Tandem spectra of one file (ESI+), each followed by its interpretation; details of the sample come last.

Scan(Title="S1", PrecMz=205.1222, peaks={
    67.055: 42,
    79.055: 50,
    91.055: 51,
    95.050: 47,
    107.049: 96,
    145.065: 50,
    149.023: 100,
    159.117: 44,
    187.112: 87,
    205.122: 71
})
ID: Fragments: 187.112 C13H15O+, 145.065 C10H9O+, 107.049 C7H7O+, 91.055 C7H7+. Ion formula C13H17O2+; adduct and structure open. Confidence 0.99. CE 27.5.

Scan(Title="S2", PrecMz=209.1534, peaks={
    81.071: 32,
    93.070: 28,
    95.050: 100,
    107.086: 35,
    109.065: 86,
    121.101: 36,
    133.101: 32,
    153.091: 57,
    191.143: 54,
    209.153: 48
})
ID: Ion formula probably C13H21O2+. The call may need more than this one scan. Confidence 0.80. CE 27.5.

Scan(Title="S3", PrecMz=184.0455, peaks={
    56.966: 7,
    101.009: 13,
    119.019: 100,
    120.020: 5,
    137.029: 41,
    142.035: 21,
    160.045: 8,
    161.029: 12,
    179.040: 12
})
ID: Likely magnesium adduct ion: MgC6H10NO4+. Confidence 0.63. CE 27.5.

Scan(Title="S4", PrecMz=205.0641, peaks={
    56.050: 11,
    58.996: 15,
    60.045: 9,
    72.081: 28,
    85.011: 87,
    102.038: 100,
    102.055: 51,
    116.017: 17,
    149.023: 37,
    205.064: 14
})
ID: Fragment formulas: 116.017 C4H6NOS+, 102.055 C4H8NO2+, 102.038 C4H8NS+, 85.011 C4H5S+, 72.081 C4H10N+, 58.996 C2H3S+. Likely formula C7H12N2O3S ([M+H]+, ion C7H13N2O3S+). Likely class: Carboxylic acids and derivatives. Confidence 0.76. CE 27.5.
Structure candidates for C7H12N2O3S [M+H]+, most likely first: 2-[(2-methyl-1,3-thiazolidine-4-carbonyl)amino]acetic acid, CC1NC(C(=O)NCC(=O)O)CS1: 24%; C=CSCC(N)C(=O)NCC(=O)O (in silico): 4%; something else: 72%

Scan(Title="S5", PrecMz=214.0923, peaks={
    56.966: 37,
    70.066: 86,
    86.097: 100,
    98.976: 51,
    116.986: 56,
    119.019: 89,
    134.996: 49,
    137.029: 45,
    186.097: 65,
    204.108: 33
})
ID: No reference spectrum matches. No formula scored well. Mass differences fit CO to 186.097. CE 27.5.

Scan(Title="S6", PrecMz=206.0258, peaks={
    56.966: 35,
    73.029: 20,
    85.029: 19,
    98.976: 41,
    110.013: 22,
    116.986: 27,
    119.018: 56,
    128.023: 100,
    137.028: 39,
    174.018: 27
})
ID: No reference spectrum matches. No formula scored well. CE 27.5.

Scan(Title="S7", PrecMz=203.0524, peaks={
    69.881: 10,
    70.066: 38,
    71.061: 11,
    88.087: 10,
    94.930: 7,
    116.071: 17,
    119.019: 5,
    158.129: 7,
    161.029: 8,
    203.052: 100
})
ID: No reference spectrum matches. No formula scored well. CE 27.5.

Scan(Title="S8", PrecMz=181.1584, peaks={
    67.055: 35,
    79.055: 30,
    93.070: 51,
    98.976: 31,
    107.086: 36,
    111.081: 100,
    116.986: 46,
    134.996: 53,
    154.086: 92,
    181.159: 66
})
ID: Main product ions: 111.081 C7H11O+, 107.086 C8H11+, 93.070 C7H9+, 67.055 C5H7+. Likely formula C12H20O ([M+H]+, ion C12H21O+). Confidence 0.84. CE 27.5.

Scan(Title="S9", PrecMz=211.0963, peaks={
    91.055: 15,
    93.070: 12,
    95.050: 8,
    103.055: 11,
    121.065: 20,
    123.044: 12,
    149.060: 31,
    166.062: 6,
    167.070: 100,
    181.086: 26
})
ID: Ion formula probably C11H15O4+. The call may need more than this one scan. Confidence 0.84. CE 27.5.
Structure candidates for C11H14O4 [M+H]+, most likely first: 3-(4-hydroxy-3,5-dimethoxyphenyl)propanal, COc1cc(CCC=O)cc(OC)c1O: 11%; something else: 89%

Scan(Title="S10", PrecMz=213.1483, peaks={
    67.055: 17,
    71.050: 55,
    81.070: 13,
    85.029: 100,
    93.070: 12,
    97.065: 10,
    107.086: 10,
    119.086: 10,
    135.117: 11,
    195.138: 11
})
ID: Peaks explained: 85.029 C4H5O2+, 71.050 C4H7O+. Likely formula C12H20O3 ([M+H]+, ion C12H21O3+). Confidence 0.76. CE 27.5.

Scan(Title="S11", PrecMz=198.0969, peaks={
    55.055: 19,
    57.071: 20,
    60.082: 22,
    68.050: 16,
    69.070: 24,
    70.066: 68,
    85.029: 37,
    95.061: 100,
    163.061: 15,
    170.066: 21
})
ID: Assigned ions: 170.066 C4H12NO6+, 85.029 C4H5O2+, 69.070 C5H9+. Ion formula C6H16NO6+; adduct and structure open. Confidence 0.95. CE 27.5.

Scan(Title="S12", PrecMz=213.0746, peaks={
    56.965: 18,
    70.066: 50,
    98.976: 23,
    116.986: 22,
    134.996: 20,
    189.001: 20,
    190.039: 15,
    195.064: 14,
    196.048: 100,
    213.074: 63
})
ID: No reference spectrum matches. No formula scored well. Mass differences fit NH3 to 196.048, H2O to 195.064. CE 27.5.

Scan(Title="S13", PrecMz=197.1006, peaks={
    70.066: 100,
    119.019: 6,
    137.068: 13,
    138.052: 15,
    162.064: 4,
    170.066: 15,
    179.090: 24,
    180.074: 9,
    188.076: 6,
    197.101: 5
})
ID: Ion formula probably C6H14N4NaO2+. The call may need more than this one scan. Confidence 0.79. CE 27.5.
Structure candidates for C6H14N4O2 [M+Na]+, most likely first: Arginine, NC(N)=NCCCC(N)C(=O)O: 40%; something else: 60%

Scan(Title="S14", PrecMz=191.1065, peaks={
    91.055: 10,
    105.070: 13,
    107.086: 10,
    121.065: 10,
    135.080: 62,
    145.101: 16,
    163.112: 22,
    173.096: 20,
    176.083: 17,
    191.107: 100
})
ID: Ion formula probably C12H15O2+. The call may need more than this one scan. Confidence 0.79. CE 27.5.

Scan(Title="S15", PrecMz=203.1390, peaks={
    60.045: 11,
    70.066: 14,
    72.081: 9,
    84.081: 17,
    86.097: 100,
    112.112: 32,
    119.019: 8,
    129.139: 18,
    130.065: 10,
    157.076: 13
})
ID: Assigned ions: 129.139 C7H17N2+, 112.112 C7H14N+, 86.097 C5H12N+. Likely formula C9H18N2O3 ([M+H]+, ion C9H19N2O3+). Confidence 0.74. CE 27.5.

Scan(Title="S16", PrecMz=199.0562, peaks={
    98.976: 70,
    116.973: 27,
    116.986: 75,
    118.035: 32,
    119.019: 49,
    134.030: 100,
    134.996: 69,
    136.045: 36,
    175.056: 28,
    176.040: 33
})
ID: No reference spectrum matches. No formula scored well. CE 27.5.

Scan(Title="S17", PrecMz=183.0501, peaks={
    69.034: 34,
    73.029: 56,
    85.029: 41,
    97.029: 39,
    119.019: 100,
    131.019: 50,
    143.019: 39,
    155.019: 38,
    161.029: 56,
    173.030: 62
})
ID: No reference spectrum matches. No formula scored well. Mass differences fit C2H4 to 155.019. CE 27.5.

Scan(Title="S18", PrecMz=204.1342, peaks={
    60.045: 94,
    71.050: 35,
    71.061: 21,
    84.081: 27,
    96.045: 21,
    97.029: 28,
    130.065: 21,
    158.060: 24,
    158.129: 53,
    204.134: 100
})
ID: Peaks explained: 158.129 C7H16N3O+, 97.029 C5H5O2+, 71.050 C4H7O+, 60.045 C2H6NO+. Ion formula probably C8H18N3O3+. Confidence 0.61. CE 27.5.

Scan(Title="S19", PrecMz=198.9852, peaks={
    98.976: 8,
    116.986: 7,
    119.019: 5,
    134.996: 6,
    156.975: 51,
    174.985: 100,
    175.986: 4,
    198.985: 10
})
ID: Likely inorganic or metal-containing ion. Confidence 0.80. CE 27.5.

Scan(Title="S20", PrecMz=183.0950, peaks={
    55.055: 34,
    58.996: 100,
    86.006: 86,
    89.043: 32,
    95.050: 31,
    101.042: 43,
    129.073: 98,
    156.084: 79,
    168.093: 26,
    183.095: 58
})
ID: Peaks explained: 129.073 C7H13S+, 58.996 C2H3S+. Likely formula C9H14N2S ([M+H]+, ion C9H15N2S+). Confidence 0.74. CE 27.5.

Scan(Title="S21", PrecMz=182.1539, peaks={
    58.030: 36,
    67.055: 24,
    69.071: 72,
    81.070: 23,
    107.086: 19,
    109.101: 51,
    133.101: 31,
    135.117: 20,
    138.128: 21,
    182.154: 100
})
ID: Peaks explained: 109.101 C8H13+, 69.071 C5H9+, 58.030 C2H4NO+. Likely formula C11H19NO ([M+H]+, ion C11H20NO+). Confidence 0.84. CE 27.5.

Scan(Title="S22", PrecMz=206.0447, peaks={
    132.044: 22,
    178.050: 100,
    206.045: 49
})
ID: Peaks explained: 178.050 C9H8NO3+, 132.044 C8H6NO+. Tentatively xanthurenic acid, O=C(O)c1cc(O)c2cccc(O)c2n1 (C10H7NO4, [M+H]+). Confidence 0.52. CE 27.5.
Structure candidates for C10H7NO4 [M+H]+, most likely first: xanthurenic acid, O=C(O)c1cc(O)c2cccc(O)c2n1: 52%; 6-hydroxykynurenic acid, O=C(O)c1cc(=O)c2cc(O)ccc2[nH]1: 4%; something else: 44%

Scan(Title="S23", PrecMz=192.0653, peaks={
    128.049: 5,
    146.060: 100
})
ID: Main product ions: 146.060 C9H8NO+, 128.049 C9H6N+. Likely (2-oxo-2,3-dihydro-1H-indol-3-yl)acetic acid, O=C(O)CC1C(O)=Nc2ccccc21 (C10H9NO3, [M+H]+). Confidence 0.86. CE 27.5.
Structure candidates for C10H9NO3 [M+H]+, most likely first: (2-oxo-2,3-dihydro-1H-indol-3-yl)acetic acid, O=C(O)CC1C(O)=Nc2ccccc21: 86%; something else: 14%

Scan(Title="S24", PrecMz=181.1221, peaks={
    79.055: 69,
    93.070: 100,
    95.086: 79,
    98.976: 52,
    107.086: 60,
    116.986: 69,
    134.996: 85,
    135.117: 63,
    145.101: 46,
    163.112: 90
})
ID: Peaks explained: 163.112 C11H15O+, 135.117 C10H15+, 107.086 C8H11+, 95.086 C7H11+, 93.070 C7H9+, 79.055 C6H7+. Likely formula C11H16O2 ([M+H]+, ion C11H17O2+). Confidence 0.87. CE 27.5.

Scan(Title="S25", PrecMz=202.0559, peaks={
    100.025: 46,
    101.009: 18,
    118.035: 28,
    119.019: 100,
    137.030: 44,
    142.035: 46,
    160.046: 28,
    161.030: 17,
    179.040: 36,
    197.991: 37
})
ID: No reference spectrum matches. No formula scored well. Mass differences fit C2H2O to 160.046, C2H4O2 to 142.035. CE 27.5.

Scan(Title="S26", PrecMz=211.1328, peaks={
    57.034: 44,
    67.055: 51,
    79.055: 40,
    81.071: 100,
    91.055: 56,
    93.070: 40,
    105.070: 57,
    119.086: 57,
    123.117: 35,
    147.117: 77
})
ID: Peaks explained: 147.117 C11H15+, 81.071 C6H9+. Tentatively the lipid FA 12:2;O2 (C12H20O4, [M+H-H2O]+). Confidence 0.57. CE 27.5.

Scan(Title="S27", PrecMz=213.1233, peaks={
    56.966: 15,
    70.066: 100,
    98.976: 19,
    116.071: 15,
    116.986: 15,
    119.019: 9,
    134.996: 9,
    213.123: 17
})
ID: Main product ions: 116.071 C5H10NO2+, 70.066 C4H8N+. Likely formula C10H16N2O3 ([M+H]+, ion C10H17N2O3+). Likely class: Carboxylic acids and derivatives. Confidence 0.89. CE 27.5.
Structure candidates for C10H16N2O3 [M+H]+, most likely first: Pro-Pro, O=C(O)C1CCCN1C(=O)C1CCCN1: 14%; something else: 86%

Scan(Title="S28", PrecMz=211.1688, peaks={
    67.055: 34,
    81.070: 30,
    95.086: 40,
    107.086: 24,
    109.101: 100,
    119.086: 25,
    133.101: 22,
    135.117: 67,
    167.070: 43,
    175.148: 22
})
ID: Main product ions: 135.117 C10H15+, 109.101 C8H13+, 95.086 C7H11+, 67.055 C5H7+. Likely formula C13H22O2 ([M+H]+, ion C13H23O2+). Confidence 0.81. CE 27.5.

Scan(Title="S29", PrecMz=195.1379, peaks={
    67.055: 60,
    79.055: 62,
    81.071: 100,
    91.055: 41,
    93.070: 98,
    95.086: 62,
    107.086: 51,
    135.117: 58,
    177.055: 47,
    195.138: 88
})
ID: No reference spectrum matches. No formula scored well. Mass differences fit C2H4O2 to 135.117. Small ions: 135.117 C10H15+, 107.086 C8H11+, 95.086 C7H11+, 93.070 C7H9+, 91.055 C7H7+. Commonly read as 91.055 (benzyl or tropylium), though other structures fit. CE 27.5.

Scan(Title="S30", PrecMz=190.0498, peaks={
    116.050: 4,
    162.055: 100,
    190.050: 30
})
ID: Peaks explained: 162.055 C9H8NO2+, 116.050 C8H6N+. Tentatively Kynurenic acid, O=C(O)c1cc(=O)c2ccccc2[nH]1 (C10H7NO3, [M+H]+). Confidence 0.65. CE 27.5.
Structure candidates for C10H7NO3 [M+H]+, most likely first: Kynurenic acid, O=C(O)c1cc(=O)c2ccccc2[nH]1: 65%; 8-hydroxy-2-quinolinecarboxylic acid, O=C(O)c1ccc2cccc(O)c2n1: 5%; something else: 30%

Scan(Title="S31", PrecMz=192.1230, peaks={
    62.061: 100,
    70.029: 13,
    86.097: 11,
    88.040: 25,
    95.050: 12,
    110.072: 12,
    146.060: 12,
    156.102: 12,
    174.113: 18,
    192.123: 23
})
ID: Assigned ions: 88.040 C3H6NO2+, 62.061 C2H8NO+. Tentatively 2,4-dihydroxy-N-(2-hydroxyethyl)-3,3-dimethylbutanamide, CC(C)(CO)C(O)C(=O)NCCO (C8H17NO4, [M+H]+). Confidence 0.52. CE 27.5.
Structure candidates for C8H17NO4 [M+H]+, most likely first: 2,4-dihydroxy-N-(2-hydroxyethyl)-3,3-dimethylbutanamide, CC(C)(CO)C(O)C(=O)NCCO: 52%; something else: 48%

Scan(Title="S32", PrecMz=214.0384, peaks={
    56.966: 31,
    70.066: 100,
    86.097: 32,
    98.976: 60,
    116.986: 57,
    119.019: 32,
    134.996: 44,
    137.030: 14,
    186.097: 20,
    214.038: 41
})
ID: Likely calcium adduct ion: CaC7H12NO4+. Confidence 0.66. CE 27.5.

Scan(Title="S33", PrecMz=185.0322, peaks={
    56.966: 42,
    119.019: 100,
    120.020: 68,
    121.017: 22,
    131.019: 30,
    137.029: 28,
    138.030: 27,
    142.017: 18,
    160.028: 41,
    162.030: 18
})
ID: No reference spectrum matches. No formula scored well. Mass differences fit CH4S to 137.029, CH2O2 + H2O to 121.017. Small ions: 138.030 C5H4N3O2+. CE 27.5.

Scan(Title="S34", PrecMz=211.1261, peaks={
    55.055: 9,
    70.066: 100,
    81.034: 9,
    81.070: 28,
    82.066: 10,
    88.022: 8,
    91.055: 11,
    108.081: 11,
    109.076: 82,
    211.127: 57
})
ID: Peaks explained: 109.076 C6H9N2+, 70.066 C4H8N+. Ion formula probably C11H19N2S+. Confidence 0.63. CE 27.5.

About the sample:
Study organism: Passiflora edulis
Mass spectrometer: Q Exactive
Project: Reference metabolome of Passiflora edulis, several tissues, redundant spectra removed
